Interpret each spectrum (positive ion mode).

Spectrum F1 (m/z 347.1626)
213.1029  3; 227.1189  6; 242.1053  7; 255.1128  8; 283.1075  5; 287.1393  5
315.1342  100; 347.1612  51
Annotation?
[M+H]+ of C18H22N2O5; a weak lead is COc1cc(-c2nc3c(n2O)C(=O)CC(C)(C)C3)cc(OC)c1OC or something close to it. Confidence 0.51. Eluted at 2.6 min.
Peak assignments: 347.1612: C18H23N2O5+ precursor; 315.1342: C17H19N2O4+ (CH4O lost); 287.1393: C16H19N2O3+ (C2H4O2 lost); 283.1075: C16H15N2O3+ (C2H8O2 lost); 255.1128: C15H15N2O2+ (C3H8O3 lost); 227.1189: C14H15N2O+

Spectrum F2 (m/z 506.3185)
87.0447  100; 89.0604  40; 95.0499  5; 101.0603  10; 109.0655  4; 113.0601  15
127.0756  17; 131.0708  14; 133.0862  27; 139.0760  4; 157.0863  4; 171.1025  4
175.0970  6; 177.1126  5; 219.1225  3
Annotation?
Tentative composition C21H48NO12+. Confidence 0.69. Eluted at 3.1 min.
Possible structures for C21H44O12 [M+NH4]+ (probability): OCCOCCOCC(COCCOCCO)(COCCOCCO)COCCOCCO (10%); COC(O)COCCOCCOCCOCCOCCOCCOCCOCCOCCO (5%); something else (85%)
Peak assignments: 177.1126: C8H17O4+; 175.0970: C8H15O4+; 133.0862: C6H13O3+; 131.0708: C6H11O3+; 127.0756: C7H11O2+; 113.0601: C6H9O2+; 101.0603: C5H9O2+; 95.0499: C6H7O+; 89.0604: C4H9O2+; 87.0447: C4H7O2+

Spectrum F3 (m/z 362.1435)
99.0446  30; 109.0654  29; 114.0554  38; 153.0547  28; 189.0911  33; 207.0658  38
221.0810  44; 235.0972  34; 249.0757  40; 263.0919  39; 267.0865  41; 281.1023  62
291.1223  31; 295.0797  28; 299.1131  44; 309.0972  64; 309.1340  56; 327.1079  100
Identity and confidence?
Tentative composition C15H24NO9+. This scan alone may not settle the call. Confidence 0.69. Eluted at 3.0 min.
Peak assignments: 327.1079: C15H19O8+ (H2O + NH3 lost); 309.0972: C15H17O7+ (2 H2O + NH3 lost); 299.1131: C14H19O7+ (CH5NO2 lost); 281.1023: C14H17O6+ (CH7NO3 lost); 267.0865: C13H15O6+ (C2H9NO3 lost); 263.0919: C14H15O5+ (CH9NO4 lost); 249.0757: C13H13O5+; 235.0972: C13H15O4+; 221.0810: C12H13O4+; 189.0911: C12H13O2+; 153.0547: C8H9O3+; 109.0654: C7H9O+; 99.0446: C5H7O2+

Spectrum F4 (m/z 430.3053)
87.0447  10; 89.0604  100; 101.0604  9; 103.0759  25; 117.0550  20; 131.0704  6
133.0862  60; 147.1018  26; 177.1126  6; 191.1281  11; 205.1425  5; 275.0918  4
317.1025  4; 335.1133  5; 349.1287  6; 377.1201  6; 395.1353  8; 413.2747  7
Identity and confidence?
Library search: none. No formula scored well. By mass alone: 117.0550 C5H9O3+, 103.0759 C5H11O2+, 101.0604 C5H9O2+, 89.0604 C4H9O2+, 87.0447 C4H7O2+. Commonly read as 89.0604 (polyethylene glycol unit), though other structures fit. Eluted at 3.4 min.

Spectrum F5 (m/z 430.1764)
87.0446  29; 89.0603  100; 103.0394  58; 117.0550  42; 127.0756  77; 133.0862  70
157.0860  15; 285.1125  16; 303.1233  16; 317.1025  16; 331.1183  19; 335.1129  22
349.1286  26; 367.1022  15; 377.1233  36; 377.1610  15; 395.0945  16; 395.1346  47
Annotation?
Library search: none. No formula scored well. By mass alone: 117.0550 C5H9O3+, 103.0394 C4H7O3+, 89.0603 C4H9O2+, 87.0446 C4H7O2+. Commonly read as 89.0603 (polyethylene glycol unit), though other structures fit. Eluted at 3.3 min.

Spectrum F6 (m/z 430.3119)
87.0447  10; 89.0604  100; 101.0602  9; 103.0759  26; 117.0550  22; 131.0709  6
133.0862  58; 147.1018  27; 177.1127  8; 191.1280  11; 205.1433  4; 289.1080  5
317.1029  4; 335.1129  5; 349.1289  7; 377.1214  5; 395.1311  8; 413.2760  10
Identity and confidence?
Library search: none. No formula scored well. By mass alone: 131.0709 C6H11O3+, 117.0550 C5H9O3+, 103.0759 C5H11O2+, 101.0602 C5H9O2+, 89.0604 C4H9O2+, 87.0447 C4H7O2+. Commonly read as 89.0604 (polyethylene glycol unit), though other structures fit. Eluted at 3.4 min.

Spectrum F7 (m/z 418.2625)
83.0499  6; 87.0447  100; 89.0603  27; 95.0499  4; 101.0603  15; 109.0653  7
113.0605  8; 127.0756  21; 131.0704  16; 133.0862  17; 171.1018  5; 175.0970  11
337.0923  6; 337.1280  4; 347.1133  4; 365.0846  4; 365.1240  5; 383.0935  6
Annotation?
Tentative composition C17H40NO10+. This scan alone may not settle the call. Confidence 0.72. Eluted at 3.0 min.
Possible structures for C17H36O10 [M+NH4]+ (probability): COC(O)COCCOCCOCCOCCOCCOCCOCCO (11%); something else (89%)
Peak assignments: 175.0970: C8H15O4+; 171.1018: C9H15O3+; 133.0862: C6H13O3+; 131.0704: C6H11O3+; 127.0756: C7H11O2+; 113.0605: C6H9O2+; 109.0653: C7H9O+; 101.0603: C5H9O2+; 95.0499: C6H7O+; 89.0603: C4H9O2+; 87.0447: C4H7O2+; 83.0499: C5H7O+

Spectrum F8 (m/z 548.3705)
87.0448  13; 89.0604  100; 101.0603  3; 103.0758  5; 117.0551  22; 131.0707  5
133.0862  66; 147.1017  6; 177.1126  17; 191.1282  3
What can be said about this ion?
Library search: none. Tentative formulas, best first: C28H55NO7P+ 0.56. Top candidate: [M+H]+ of C28H54NO7P. If C28H55NO7P+: fragments: 147.1017 C7H15O3+, 131.0707 C6H11O3+, 117.0551 C5H9O3+, 103.0758 C5H11O2+, 87.0448 C4H7O2+. Eluted at 3.4 min.

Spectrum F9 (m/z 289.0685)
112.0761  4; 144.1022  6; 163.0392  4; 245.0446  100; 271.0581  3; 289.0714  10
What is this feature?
Tentative composition C13H14NaO6+. This ion alone may not settle the call. Eluted at 2.5 min.

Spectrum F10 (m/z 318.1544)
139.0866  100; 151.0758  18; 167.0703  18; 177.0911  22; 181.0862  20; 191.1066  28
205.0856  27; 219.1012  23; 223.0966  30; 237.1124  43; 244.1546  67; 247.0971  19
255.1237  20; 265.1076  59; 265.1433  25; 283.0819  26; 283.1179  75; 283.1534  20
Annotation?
The ion is C14H24NO7+. Confidence 0.99. Eluted at 3.1 min.
Peak assignments: 283.1179: C14H19O6+ (H2O + NH3 lost); 265.1076: C14H17O5+ (2 H2O + NH3 lost); 255.1237: C13H19O5+ (CH5NO2 lost); 247.0971: C14H15O4+ (H9NO3 lost); 244.1546: C12H22NO4+ (C2H2O3 lost); 237.1124: C13H17O4+ (CH7NO3 lost); 223.0966: C12H15O4+ (C2H9NO3 lost); 191.1066: C12H15O2+; 181.0862: C10H13O3+; 177.0911: C11H13O2+; 167.0703: C9H11O3+; 151.0758: C9H11O2+

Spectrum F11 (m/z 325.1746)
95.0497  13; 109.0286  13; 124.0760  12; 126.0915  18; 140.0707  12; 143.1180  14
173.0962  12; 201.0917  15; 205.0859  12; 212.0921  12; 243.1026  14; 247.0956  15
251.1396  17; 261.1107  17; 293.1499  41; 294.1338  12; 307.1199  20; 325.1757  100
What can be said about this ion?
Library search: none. No formula scored well. Precursor loses CH5N to 294.1338, CH4O to 293.1499. By mass alone: 95.0497 C6H7O+. Eluted at 3.1 min.

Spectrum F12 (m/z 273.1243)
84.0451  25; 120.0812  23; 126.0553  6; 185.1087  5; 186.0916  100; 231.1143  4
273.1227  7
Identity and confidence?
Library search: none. Tentative formulas, best first: C15H17N2O3+ 0.33. By mass alone: 120.0812 C8H10N+, 84.0451 C4H6NO+. Commonly read as 120.0812 (phenylalanine immonium), 84.0451 (glutamate or glutamine fragment), though other structures fit. Eluted at 3.3 min.

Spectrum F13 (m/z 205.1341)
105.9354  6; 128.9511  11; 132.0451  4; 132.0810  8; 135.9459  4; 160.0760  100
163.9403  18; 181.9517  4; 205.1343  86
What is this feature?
Likely formula C12H16N2O ([M+H]+, ion C12H17N2O+). Class: Indoles and derivatives. Confidence 0.85. Eluted at 1.1 min.
Peak assignments: 205.1343: C12H17N2O+ precursor; 160.0760: C10H10NO+ (C2H7N lost); 132.0810: C9H10N+ (C3H7NO lost)

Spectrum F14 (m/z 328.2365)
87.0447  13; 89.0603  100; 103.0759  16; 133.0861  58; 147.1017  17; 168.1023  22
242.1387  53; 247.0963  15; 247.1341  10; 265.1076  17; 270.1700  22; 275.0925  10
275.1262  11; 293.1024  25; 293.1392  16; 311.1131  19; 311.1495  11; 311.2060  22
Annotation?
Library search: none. No formula scored well. By mass alone: 103.0759 C5H11O2+, 89.0603 C4H9O2+, 87.0447 C4H7O2+. Commonly read as 89.0603 (polyethylene glycol unit), though other structures fit. Eluted at 3.1 min.

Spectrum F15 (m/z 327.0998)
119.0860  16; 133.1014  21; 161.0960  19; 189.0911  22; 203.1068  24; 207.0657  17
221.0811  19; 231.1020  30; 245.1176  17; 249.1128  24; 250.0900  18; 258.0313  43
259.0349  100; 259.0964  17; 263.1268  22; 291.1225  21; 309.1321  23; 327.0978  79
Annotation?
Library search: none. No formula scored well. By mass alone: 133.1014 C10H13+, 119.0860 C9H11+. Eluted at 3.4 min.

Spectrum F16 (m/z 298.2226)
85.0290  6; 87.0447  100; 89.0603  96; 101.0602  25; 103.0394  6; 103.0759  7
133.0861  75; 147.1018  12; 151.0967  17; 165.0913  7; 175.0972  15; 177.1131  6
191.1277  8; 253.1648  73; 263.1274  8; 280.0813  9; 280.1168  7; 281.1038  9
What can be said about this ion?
Likely formula C13H28O6 ([M+NH4]+, ion C13H32NO6+). Confidence 0.86. Eluted at 2.7 min.
Peak assignments: 253.1648: C11H25O6+ (C2H7N lost); 151.0967: C6H15O4+; 147.1018: C7H15O3+; 133.0861: C6H13O3+; 103.0759: C5H11O2+; 103.0394: C4H7O3+; 101.0602: C5H9O2+; 89.0603: C4H9O2+; 87.0447: C4H7O2+; 85.0290: C4H5O2+

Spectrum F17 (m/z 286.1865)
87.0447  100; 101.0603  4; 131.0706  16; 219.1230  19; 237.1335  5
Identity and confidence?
Likely formula C11H24O7 ([M+NH4]+, ion C11H28NO7+). Confidence 0.71. Eluted at 2.5 min.
Possible structures for C11H24O7 [M+NH4]+ (probability): COC(O)COCCOCCOCCOCCO (15%); something else (85%)
Peak assignments: 237.1335: C10H21O6+ (CH7NO lost); 219.1230: C10H19O5+ (CH9NO2 lost); 131.0706: C6H11O3+; 101.0603: C5H9O2+; 87.0447: C4H7O2+

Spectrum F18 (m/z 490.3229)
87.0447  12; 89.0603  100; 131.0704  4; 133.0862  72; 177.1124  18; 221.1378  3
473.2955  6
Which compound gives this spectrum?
[M+NH4]+ of C21H44O11, probably COCCOCCOCCOCCOCCOCCOCCOCCOCCOCCO. Class: Organooxygen compounds. Confidence 0.72. Eluted at 3.2 min.
Possible structures for C21H44O11 [M+NH4]+ (probability): COCCOCCOCCOCCOCCOCCOCCOCCOCCOCCO (72%); something else (28%)
Peak assignments: 473.2955: C21H45O11+ (NH3 lost); 177.1124: C8H17O4+; 133.0862: C6H13O3+; 131.0704: C6H11O3+; 89.0603: C4H9O2+; 87.0447: C4H7O2+

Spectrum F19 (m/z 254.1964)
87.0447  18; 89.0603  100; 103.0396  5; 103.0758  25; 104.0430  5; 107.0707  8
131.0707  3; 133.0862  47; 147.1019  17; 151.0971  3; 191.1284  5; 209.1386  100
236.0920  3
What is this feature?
Likely formula C11H24O5 ([M+NH4]+, ion C11H28NO5+). Class: Organooxygen compounds. Confidence 0.75. Eluted at 2.4 min.
Possible structures for C11H24O5 [M+NH4]+ (probability): 1-[2-[2-(2-ethoxyethoxy)ethoxy]ethoxy]-2-methoxyethane, CCOCCOCCOCCOCCOC (21%); something else (79%)
Peak assignments: 209.1386: C9H21O5+ (C2H7N lost); 191.1284: C9H19O4+ (C2H9NO lost); 133.0862: C6H13O3+; 107.0707: C4H11O3+; 103.0758: C5H11O2+; 103.0396: C4H7O3+; 89.0603: C4H9O2+; 87.0447: C4H7O2+

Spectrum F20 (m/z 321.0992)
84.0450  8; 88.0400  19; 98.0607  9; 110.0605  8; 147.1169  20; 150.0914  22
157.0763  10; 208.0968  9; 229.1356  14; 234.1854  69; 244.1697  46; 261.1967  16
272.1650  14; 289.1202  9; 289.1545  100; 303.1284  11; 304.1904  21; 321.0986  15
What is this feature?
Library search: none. No formula scored well. By mass alone: 157.0763 C10H9N2+, 147.1169 C11H15+, 110.0605 C6H8NO+, 98.0607 C5H8NO+, 88.0400 C3H6NO2+, 84.0450 C4H6NO+. Eluted at 3.2 min.

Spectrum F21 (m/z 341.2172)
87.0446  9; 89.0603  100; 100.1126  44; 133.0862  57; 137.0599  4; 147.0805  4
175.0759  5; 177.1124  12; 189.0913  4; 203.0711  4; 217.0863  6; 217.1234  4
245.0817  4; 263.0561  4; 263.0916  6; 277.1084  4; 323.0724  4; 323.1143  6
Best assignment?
Likely formula C15H32O8 ([M+H]+, ion C15H33O8+). Confidence 0.87. Eluted at 3.0 min.
Possible structures for C15H32O8 [M+H]+ (probability): COCCOCCOCCOCCOCCOCCOCCO (33%); OCCCOCCOCCOCCOCCOCCOCCO (4%); something else (63%)
Peak assignments: 177.1124: C8H17O4+; 175.0759: C11H11O2+; 133.0862: C6H13O3+; 89.0603: C4H9O2+; 87.0446: C4H7O2+

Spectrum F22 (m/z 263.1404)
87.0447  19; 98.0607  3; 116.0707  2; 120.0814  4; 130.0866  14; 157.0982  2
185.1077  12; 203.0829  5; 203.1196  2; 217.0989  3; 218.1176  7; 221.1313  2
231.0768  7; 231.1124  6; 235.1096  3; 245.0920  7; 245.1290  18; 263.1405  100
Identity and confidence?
The ion is C14H19N2O3+. This scan alone may not settle the call. Confidence 0.93. Eluted at 2.6 min.
Peak assignments: 263.1405: C14H19N2O3+ precursor; 245.1290: C14H17N2O2+ (H2O lost); 235.1096: C12H15N2O3+ (C2H4 lost); 218.1176: C13H16NO2+ (CH3NO lost); 217.0989: C12H13N2O2+ (C2H6O lost); 203.1196: C12H15N2O+ (C2H4O2 lost); 203.0829: C11H11N2O2+ (C3H8O lost); 185.1077: C12H13N2+ (C2H6O3 lost); 157.0982: C7H13N2O2+; 130.0866: C6H12NO2+; 120.0814: C8H10N+; 116.0707: C5H10NO2+; 98.0607: C5H8NO+; 87.0447: C4H7O2+

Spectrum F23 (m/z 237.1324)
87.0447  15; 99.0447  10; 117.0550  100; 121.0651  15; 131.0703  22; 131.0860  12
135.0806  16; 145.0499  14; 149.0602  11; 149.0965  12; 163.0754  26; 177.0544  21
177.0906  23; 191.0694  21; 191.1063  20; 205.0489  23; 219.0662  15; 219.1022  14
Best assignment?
Tentative composition C10H21O6+. This scan alone may not settle the call. Eluted at 3.0 min.

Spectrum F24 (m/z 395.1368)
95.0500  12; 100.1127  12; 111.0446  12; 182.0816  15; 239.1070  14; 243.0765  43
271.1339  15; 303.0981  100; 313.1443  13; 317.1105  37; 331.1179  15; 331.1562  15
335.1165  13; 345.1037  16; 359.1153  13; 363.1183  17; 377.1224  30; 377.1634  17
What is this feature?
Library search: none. No formula scored well. Precursor loses C2H4O2 to 335.1165. By mass alone: 111.0446 C6H7O2+, 100.1127 C6H14N+, 95.0500 C6H7O+. Eluted at 3.2 min.

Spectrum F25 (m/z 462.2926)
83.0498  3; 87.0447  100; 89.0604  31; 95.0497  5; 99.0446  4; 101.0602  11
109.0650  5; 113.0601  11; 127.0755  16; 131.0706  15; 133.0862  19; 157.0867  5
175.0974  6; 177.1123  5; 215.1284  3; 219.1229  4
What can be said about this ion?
Likely formula C19H40O11 ([M+NH4]+, ion C19H44NO11+). Class: Organooxygen compounds. Confidence 0.72. Eluted at 3.1 min.
Possible structures for C19H40O11 [M+NH4]+ (probability): COC(O)COCCOCCOCCOCCOCCOCCOCCOCCO (18%); OCCOCCOCCOCCOCCOCCOCCOCCOCCOCO (5%); something else (77%)
Peak assignments: 177.1123: C8H17O4+; 175.0974: C8H15O4+; 157.0867: C8H13O3+; 133.0862: C6H13O3+; 131.0706: C6H11O3+; 127.0755: C7H11O2+; 113.0601: C6H9O2+; 109.0650: C7H9O+; 101.0602: C5H9O2+; 95.0497: C6H7O+; 89.0604: C4H9O2+; 87.0447: C4H7O2+

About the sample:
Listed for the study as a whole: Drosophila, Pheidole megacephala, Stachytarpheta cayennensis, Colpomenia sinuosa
MS platform: Q Exactive
Method: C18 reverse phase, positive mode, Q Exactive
Material: seawater dissolved organic matter
Extract: methanol (100%)
Latitude and longitude as deposited: 21.64 N, 158.06 W
Dataset: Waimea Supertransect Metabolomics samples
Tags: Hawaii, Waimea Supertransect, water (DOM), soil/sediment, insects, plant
